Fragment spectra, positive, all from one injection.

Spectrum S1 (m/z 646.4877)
- 83.0857   100 = C6H11+
- 95.0856   36 = C7H11+
- 97.1012   52 = C7H13+
- 111.0805   51 = C7H11O+
- 125.0961   64
- 129.0910   33 = C7H13O2+
- 175.0966   68 = C8H15O4+
- 189.1122   40 = C9H17O4+
- 213.1122   49 = C11H17O4+
- 227.1279   43 = C12H19O4+
- 313.2732   59 = C19H37O3+
- 355.2117   75 = C19H31O6+
- 373.2224   56 = C19H33O7+
- 611.4527   38 = C35H63O8+ loss of H2O + NH3
Interpretation: Best ion formula, uncertain: C35H68NO9+. RT 355 s.

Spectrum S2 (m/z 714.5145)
- 81.0700   15 = C6H9+
- 83.0857   18 = C6H11+
- 95.0856   17 = C7H11+
- 97.1012   35 = C7H13+
- 107.0855   12 = C8H11+
- 109.1012   11 = C8H13+
- 125.0962   48
- 189.1122   43 = C9H17O4+
- 213.1122   15 = C11H17O4+
- 227.1280   100 = C12H19O4+
- 228.1315   10
- 397.2221   22 = C21H33O7+
- 415.2328   23 = C21H35O8+
- 509.3835   31 = C30H53O6+
Interpretation: Best ion formula, uncertain: C39H72NO10+. RT 355 s.

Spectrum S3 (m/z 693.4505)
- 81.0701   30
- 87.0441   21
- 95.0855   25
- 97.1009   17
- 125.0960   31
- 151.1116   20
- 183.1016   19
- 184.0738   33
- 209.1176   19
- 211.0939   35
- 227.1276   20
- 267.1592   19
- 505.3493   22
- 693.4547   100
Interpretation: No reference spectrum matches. No formula scored well. By mass alone: 97.1009 C7H13+, 95.0855 C7H11+, 87.0441 C4H7O2+, 81.0701 C6H9+. RT 355 s.

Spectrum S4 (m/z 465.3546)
- 57.0704   45 = C4H9+
- 71.0859   42 = C5H11+
- 81.0701   77 = C6H9+
- 83.0856   33 = C6H11+
- 89.0598   29
- 95.0857   57 = C7H11+
- 103.0754   51 = C5H11O2+
- 107.0855   31 = C8H11+
- 109.1012   55 = C8H13+
- 121.1013   36
- 127.0755   30 = C7H11O2+
- 149.0961   46 = C10H13O+
- 191.1067   29 = C12H15O2+
- 209.1173   100 = C12H17O3+
Interpretation: Best ion formula, uncertain: C28H49O5+. Possibly formed in the source. RT 355 s.

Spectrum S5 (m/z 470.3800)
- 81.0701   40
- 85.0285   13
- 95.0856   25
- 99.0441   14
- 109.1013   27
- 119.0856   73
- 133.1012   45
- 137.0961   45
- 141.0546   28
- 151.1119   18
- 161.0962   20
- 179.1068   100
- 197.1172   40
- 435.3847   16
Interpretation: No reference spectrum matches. No formula scored well. By mass alone: 119.0856 C9H11+, 109.1013 C8H13+, 95.0856 C7H11+, 85.0285 C4H5O2+, 81.0701 C6H9+. RT 356 s.

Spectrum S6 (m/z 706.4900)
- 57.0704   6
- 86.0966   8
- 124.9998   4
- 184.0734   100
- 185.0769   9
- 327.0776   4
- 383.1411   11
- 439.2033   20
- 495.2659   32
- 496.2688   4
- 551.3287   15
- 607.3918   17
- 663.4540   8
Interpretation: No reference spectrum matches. No formula scored well. By mass alone: 86.0966 C5H12N+, 57.0704 C4H9+. RT 356 s.

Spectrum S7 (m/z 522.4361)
- 57.0704   7 = C4H9+
- 71.0859   6 = C5H11+
- 89.0599   6
- 95.0856   4 = C7H11+
- 171.1381   100 = C10H19O2+
- 199.1693   72 = C12H23O2+
Interpretation: Best ion formula, uncertain: C28H60NO7+. RT 357 s.
Candidates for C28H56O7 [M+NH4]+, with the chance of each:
0.37 CCCCCCCCCC(=O)OCCOCCOCCOCCOCCOCCCCCCCC
0.10 CCCCCCCCCCOCCOCCOCCOCCOCCOC(=O)CCCCCCC
0.53 not listed

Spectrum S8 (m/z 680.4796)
- 57.0704   17 = C4H9+
- 327.0774   10 = C18H16O4P+
- 383.1407   27 = C22H24O4P+
- 439.2032   49 = C26H32O4P+
- 495.2658   100 = C30H40O4P+
- 496.2692   8
- 551.3285   46 = C34H48O4P+
- 552.3322   4
- 607.3912   38 = C38H56O4P+ loss of C4H11N
- 663.4540   21 = C42H64O4P+ loss of NH3
Interpretation: [M+NH4]+ of C42H63O4P, probably Tris(2,4-di-tert-butylphenyl)phosphate, CC(C)(C)c1ccc(OP(=O)(Oc2ccc(C(C)(C)C)cc2C(C)(C)C)Oc2ccc(C(C)(C)C)cc2C(C)(C)C)c(C(C)(C)C)c1. Likely class: Organic phosphoric acids and derivatives. RT 357 s.
Candidates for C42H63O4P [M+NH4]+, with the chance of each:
0.86 Tris(2,4-di-tert-butylphenyl)phosphate, CC(C)(C)c1ccc(OP(=O)(Oc2ccc(C(C)(C)C)cc2C(C)(C)C)Oc2ccc(C(C)(C)C)cc2C(C)(C)C)c(C(C)(C)C)c1
0.14 not listed

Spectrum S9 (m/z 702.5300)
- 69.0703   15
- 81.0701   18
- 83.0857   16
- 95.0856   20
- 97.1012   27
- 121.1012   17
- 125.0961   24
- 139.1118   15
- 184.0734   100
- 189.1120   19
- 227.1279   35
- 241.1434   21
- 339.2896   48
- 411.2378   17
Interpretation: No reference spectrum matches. No formula scored well. By mass alone: 97.1012 C7H13+, 95.0856 C7H11+, 83.0857 C6H11+, 81.0701 C6H9+, 69.0703 C5H9+. RT 358 s.

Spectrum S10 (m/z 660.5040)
- 71.0859   20 = C5H11+
- 83.0856   29 = C6H11+
- 95.0855   24 = C7H11+
- 97.1012   71 = C7H13+
- 125.0961   100
- 189.1121   88 = C9H17O4+
- 227.1279   71 = C12H19O4+
- 245.1383   23 = C12H21O5+
- 313.2730   38 = C19H37O3+
- 369.2273   61
- 387.2378   56 = C20H35O7+
- 455.3730   28 = C27H51O5+
- 483.3683   38 = C28H51O6+
- 625.4681   29 = C36H65O8+ loss of H2O + NH3
Interpretation: Best ion formula, uncertain: C36H70NO9+. RT 358 s.

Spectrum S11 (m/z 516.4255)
- 57.0704   21 = C4H9+
- 67.0546   10 = C5H7+
- 71.0858   21 = C5H11+
- 81.0701   37 = C6H9+
- 83.0857   21 = C6H11+
- 85.1013   12 = C6H13+
- 95.0856   19 = C7H11+
- 109.1012   18 = C8H13+
- 123.1168   65 = C9H15+
- 133.1012   24
- 187.1329   38 = C10H19O3+
- 243.1591   64 = C13H23O4+
- 313.2731   100 = C19H37O3+
- 481.3893   54 = C29H53O5+ loss of H2O + NH3
Interpretation: Best ion formula, uncertain: C29H58NO6+. RT 358 s.

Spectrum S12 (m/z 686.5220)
- 57.0704   35 = C4H9+
- 59.0496   36 = C3H7O+
- 67.0546   32 = C5H7+
- 69.0702   32 = C5H9+
- 81.0701   46 = C6H9+
- 83.0857   48 = C6H11+
- 95.0856   44 = C7H11+
- 97.1012   73 = C7H13+
- 107.0856   37 = C8H11+
- 125.0961   100
- 189.1121   75 = C9H17O4+
- 227.1280   80 = C12H19O4+
- 369.2278   41 = C20H33O6+
- 387.2377   30 = C20H35O7+
Interpretation: Best ion formula, uncertain: C38H72NO9+. RT 359 s.

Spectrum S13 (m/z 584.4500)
- 81.0701   33 = C6H9+
- 93.0700   25 = C7H9+
- 95.0855   23 = C7H11+
- 99.0441   60 = C5H7O2+
- 101.0597   23 = C5H9O2+
- 109.0648   21 = C7H9O+
- 109.1013   26 = C8H13+
- 149.0962   53 = C10H13O+
- 165.0910   30 = C10H13O2+
- 167.1068   38 = C10H15O2+
- 183.1017   67 = C10H15O3+
- 195.1015   42 = C11H15O3+
- 275.1639   32 = C17H23O3+
- 293.1743   100 = C17H25O4+
Interpretation: Best ion formula, uncertain: C33H62NO7+. RT 360 s.

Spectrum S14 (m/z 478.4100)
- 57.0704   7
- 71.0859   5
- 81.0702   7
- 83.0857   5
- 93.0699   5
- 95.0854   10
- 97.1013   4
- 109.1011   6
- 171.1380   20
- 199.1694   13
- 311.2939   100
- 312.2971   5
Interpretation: C26H56NO6+; most likely C26H52O6 as [M+NH4]+. No structure assigned. RT 360 s.

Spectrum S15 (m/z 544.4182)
- 57.0704   37 = C4H9+
- 71.0859   38 = C5H11+
- 81.0701   38 = C6H9+
- 95.0856   60 = C7H11+
- 99.0441   91 = C5H7O2+
- 109.1013   27 = C8H13+
- 123.0805   29
- 165.0912   48 = C10H13O2+
- 179.1069   35 = C11H15O2+
- 183.1016   49 = C10H15O3+
- 207.1017   100 = C12H15O3+
- 225.1124   40 = C12H17O4+
- 267.2682   31 = C18H35O+
- 509.3837   40 = C30H53O6+ loss of H2O + NH3
Interpretation: C30H58NO7+; most likely C30H54O7 as [M+NH4]+. No structure assigned. RT 360 s.

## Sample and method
Sample origin: Homo sapiens
Acquired on: Q Exactive
Preparation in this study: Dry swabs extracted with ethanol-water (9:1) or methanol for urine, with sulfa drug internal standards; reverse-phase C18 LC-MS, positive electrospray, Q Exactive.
Clinical group: healthy
Extract: ethanol-water (9:1)
Method: C18 positive ESI, Q Exactive
Material: nasal cavity
Title: Amerindians UrbanizationGradient
